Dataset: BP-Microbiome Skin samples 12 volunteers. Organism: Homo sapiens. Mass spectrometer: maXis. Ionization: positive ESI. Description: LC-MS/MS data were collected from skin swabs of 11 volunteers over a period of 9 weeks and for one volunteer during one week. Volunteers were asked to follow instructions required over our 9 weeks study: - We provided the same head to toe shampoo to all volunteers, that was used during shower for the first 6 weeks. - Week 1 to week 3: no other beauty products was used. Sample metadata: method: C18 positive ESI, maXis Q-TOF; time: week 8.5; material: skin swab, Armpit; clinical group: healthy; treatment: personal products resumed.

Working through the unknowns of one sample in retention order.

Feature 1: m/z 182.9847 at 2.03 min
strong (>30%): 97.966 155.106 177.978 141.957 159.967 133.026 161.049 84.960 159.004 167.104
Reads as inorganic or metal-containing ion. This scan alone may not settle the call. Confidence 0.78.

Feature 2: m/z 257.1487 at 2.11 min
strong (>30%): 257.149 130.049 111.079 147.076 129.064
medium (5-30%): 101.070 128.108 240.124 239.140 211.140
C12H21N2O4+; most likely C12H20N2O4 as [M+H]+. No structure assigned. Likely class: Carboxylic acids and derivatives. Confidence 0.71.
Peak assignments: 101.070 C4H9N2O+; 111.079 C7H11O+; 128.108 C7H14NO+; 130.049 C5H8NO3+; 147.076 C5H11N2O3+; 239.140 C12H19N2O3+; 240.124 C12H18NO4+; 257.149 precursor
Chance of each structure for C12H20N2O4 [M+H]+: N(2)-[(2E)-3-methylhex-2-enoyl]-glutamine, CCCC(C)=CC(=O)NC(CCC(N)=O)C(=O)O 0.17; 5-amino-2-(hept-2-enoylamino)-5-oxopentanoic acid, CCCCC=CC(=O)NC(CCC(N)=O)C(=O)O (in silico) 0.06; not listed 0.77

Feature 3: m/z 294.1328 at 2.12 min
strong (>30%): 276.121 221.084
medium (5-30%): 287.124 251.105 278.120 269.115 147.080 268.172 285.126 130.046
Tentative composition C15H20NO5+. Confidence 0.58.
Peak assignments: 147.080 C10H11O+; 276.121 C15H18NO4+

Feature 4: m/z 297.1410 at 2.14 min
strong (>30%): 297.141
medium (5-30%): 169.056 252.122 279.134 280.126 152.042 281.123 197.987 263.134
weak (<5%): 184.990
Tentative composition C12H22N2NaO5+. This scan alone may not settle the call.

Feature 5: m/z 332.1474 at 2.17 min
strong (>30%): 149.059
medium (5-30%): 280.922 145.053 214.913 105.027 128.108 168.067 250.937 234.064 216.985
Tentative composition C18H22NO5+. This scan alone may not settle the call. Confidence 0.83.
Peak assignments: 128.108 C7H14NO+; 149.059 C9H9O2+; 168.067 C8H10NO3+

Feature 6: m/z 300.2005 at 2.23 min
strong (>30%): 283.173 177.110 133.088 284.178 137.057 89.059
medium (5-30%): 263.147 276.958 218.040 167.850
Tentative composition C12H30NO7+. This ion alone may not settle the call. Much of the strong signal is not assigned to this ion.

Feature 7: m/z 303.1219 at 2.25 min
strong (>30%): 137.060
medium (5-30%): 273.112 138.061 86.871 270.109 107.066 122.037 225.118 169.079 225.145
Tentative composition C17H19O5+. This scan alone may not settle the call. Much of the strong signal is not assigned to this ion.

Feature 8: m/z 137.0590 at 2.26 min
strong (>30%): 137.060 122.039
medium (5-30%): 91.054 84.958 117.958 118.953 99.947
The ion is C8H9O2+. This scan alone may not settle the call.

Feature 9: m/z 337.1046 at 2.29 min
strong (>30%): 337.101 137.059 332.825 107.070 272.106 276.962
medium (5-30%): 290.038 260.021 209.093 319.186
Tentative composition C18H18NaO5+. This ion alone may not settle the call.

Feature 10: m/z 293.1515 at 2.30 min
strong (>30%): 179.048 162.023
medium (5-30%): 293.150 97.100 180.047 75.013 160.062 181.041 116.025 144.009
Tentatively S-(1-hydroxy-3-methylhexan-3-yl)-cysteinylglycine, CCCC(C)(CCO)SCC(N)C(=O)NCC(=O)O or a related isomer (C12H24N2O4S, [M+H]+). Likely class: Carboxylic acids and derivatives. Confidence 0.69.
Peak assignments: 97.100 C7H13+; 162.023 C5H8NO3S+; 179.048 C5H11N2O3S+; 180.047 C9H10NOS+; 293.150 precursor
Chance of each structure for C12H24N2O4S [M+H]+: S-(1-hydroxy-3-methylhexan-3-yl)-cysteinylglycine, CCCC(C)(CCO)SCC(N)C(=O)NCC(=O)O 0.69; not listed 0.31

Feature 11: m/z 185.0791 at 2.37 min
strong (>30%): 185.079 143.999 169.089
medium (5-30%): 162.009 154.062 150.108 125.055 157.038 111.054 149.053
Tentative composition C9H13O4+. This scan alone may not settle the call. Much of the strong signal is not assigned to this ion.

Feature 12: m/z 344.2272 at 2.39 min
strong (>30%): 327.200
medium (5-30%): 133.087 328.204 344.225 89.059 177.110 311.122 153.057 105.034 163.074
heptaethylene glycol, OCCOCCOCCOCCOCCOCCOCCO; C14H30O8, [M+NH4]+. No standard was run. Likely class: Organooxygen compounds. This scan alone may not settle the call. Confidence 0.91.
Peak assignments: 89.059 C4H9O2+ (*CCOCCO); 105.034 C7H5O+; 133.087 C6H13O3+ (*CCOCCOCCO); 163.074 C10H11O2+; 327.200 C14H31O8+; 344.225 precursor
Chance of each structure for C14H30O8 [M+NH4]+: heptaethylene glycol, OCCOCCOCCOCCOCCOCCOCCO 0.91; not listed 0.09

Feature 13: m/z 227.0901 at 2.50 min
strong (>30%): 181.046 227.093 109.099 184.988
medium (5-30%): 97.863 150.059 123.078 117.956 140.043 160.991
The ion is C11H15O5+. This scan alone may not settle the call. Much of the strong signal is not assigned to this ion.

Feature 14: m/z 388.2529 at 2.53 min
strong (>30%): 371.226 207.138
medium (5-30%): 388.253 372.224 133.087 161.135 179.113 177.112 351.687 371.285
Tentative composition C16H38NO9+. This scan alone may not settle the call. Confidence 0.74.
Peak assignments: 133.087 C6H13O3+; 177.112 C8H17O4+; 207.138 C13H19O2+; 371.226 C16H35O9+; 372.224 C15H34NO9+; 388.253 precursor

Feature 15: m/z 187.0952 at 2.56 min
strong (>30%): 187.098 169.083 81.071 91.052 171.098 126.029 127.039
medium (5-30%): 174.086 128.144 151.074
The ion is C9H15O4+. This scan alone may not settle the call.
